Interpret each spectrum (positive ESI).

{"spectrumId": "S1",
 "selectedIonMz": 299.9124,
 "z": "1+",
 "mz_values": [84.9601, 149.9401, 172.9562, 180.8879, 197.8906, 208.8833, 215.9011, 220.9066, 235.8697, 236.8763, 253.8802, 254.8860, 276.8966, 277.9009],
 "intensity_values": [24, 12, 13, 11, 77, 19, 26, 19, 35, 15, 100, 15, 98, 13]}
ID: Likely inorganic or metal-containing ion. Confidence 0.80. Elutes at 12.2 min.

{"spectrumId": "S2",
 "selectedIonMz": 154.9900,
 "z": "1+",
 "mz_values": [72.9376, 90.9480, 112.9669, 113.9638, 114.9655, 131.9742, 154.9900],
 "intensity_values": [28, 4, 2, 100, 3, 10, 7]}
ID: Likely inorganic or metal-containing ion. Confidence 0.80. Elutes at 12.2 min.

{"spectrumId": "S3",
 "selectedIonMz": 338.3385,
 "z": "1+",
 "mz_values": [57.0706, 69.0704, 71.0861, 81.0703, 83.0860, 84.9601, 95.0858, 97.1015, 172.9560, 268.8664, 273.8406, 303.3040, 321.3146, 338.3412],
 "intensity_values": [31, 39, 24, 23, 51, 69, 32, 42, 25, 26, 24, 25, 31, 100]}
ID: Small ions: 97.1015 C7H13+, 95.0858 C7H11+, 83.0860 C6H11+, 81.0703 C6H9+, 71.0861 C5H11+, 69.0704 C5H9+, 57.0706 C4H9+. Elutes at 12.2 min.

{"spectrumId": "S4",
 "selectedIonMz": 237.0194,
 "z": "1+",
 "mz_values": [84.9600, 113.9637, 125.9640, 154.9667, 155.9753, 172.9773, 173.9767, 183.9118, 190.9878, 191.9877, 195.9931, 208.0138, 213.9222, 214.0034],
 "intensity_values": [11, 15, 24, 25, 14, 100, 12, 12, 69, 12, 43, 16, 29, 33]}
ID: Likely inorganic or metal-containing ion. This scan alone may not settle the call. Confidence 0.78. Elutes at 12.2 min.

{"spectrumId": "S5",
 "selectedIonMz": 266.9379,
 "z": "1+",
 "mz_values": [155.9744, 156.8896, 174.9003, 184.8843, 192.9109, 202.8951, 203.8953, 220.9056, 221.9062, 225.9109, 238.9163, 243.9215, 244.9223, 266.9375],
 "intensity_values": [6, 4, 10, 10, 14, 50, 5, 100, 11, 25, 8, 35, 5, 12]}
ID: Likely inorganic or metal-containing ion. Confidence 0.80. Elutes at 12.2 min.

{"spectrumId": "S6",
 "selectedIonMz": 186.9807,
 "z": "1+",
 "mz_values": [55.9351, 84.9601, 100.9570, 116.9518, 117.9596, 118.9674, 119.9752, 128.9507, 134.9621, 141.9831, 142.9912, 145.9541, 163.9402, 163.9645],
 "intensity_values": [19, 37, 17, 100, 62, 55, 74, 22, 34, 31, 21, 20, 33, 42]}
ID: Likely inorganic or metal-containing ion. Confidence 0.80. Elutes at 12.2 min.

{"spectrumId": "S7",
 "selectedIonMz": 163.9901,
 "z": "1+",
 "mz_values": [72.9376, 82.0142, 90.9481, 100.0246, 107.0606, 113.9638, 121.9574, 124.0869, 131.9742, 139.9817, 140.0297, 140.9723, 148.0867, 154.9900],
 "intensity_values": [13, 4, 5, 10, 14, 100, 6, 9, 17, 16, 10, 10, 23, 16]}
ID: Probably not a sample metabolite as such: iron adduct ion, FeC5H6N3+. Confidence 0.80. Elutes at 12.2 min.

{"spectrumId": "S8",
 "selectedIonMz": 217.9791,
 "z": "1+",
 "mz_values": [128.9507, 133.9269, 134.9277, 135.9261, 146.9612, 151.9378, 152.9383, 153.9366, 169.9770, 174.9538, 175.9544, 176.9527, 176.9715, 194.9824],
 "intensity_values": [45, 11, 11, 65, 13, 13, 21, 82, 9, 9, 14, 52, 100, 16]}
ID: Likely inorganic or metal-containing ion. Confidence 0.80. Elutes at 12.2 min.

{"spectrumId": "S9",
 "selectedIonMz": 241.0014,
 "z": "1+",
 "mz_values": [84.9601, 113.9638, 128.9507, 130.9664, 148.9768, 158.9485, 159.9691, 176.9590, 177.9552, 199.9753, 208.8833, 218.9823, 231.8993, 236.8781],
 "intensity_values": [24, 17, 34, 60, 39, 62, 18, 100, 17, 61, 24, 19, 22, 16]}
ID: No confident match or formula. Elutes at 12.2 min.

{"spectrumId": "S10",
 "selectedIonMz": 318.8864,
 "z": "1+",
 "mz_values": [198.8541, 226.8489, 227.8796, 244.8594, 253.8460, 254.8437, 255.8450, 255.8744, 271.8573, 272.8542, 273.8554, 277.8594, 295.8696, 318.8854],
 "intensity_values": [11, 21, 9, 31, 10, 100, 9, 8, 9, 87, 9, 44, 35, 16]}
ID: Likely inorganic or metal-containing ion. Confidence 0.80. Elutes at 12.2 min.

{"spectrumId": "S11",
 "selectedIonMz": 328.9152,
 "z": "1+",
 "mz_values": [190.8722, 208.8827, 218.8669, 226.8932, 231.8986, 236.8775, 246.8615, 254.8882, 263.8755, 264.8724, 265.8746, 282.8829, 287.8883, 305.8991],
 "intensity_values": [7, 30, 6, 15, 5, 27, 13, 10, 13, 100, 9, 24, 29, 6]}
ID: Likely inorganic or metal-containing ion. Confidence 0.80. Elutes at 12.2 min.

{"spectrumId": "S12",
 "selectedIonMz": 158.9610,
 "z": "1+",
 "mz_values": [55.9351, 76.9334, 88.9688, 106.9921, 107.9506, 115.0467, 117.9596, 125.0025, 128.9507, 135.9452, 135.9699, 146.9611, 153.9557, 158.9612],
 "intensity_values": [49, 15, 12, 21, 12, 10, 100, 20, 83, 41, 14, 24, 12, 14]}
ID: Likely inorganic or metal-containing ion. Confidence 0.80. Elutes at 12.2 min.

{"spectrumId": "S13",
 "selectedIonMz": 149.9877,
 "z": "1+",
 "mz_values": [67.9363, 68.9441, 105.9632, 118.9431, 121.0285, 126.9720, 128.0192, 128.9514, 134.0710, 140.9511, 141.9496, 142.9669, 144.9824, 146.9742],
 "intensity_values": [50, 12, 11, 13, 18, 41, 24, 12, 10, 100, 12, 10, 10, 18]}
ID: Likely inorganic or metal-containing ion. Confidence 0.80. Elutes at 12.2 min.

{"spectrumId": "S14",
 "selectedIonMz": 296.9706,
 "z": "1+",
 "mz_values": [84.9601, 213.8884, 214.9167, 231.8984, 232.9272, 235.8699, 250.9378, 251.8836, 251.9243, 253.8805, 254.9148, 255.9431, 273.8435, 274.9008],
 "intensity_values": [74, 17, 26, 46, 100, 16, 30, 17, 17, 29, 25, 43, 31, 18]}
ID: Likely inorganic or metal-containing ion. Confidence 0.80. Elutes at 12.2 min.

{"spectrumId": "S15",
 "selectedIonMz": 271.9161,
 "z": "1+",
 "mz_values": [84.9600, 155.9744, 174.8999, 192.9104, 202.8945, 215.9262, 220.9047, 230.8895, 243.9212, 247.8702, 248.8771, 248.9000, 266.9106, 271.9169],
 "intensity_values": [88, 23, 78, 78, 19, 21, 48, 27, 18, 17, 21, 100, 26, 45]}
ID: Likely inorganic or metal-containing ion. Confidence 0.80. Elutes at 12.2 min.

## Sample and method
Mass spectrometer: Q Exactive
Study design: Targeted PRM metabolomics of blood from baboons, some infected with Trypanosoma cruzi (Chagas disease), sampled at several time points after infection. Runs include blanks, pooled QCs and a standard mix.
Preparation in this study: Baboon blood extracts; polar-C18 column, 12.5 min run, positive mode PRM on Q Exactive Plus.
Run type: standard
Method: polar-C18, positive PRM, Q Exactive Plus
Dataset: Massive UTEP BB Pos PRM 04192019
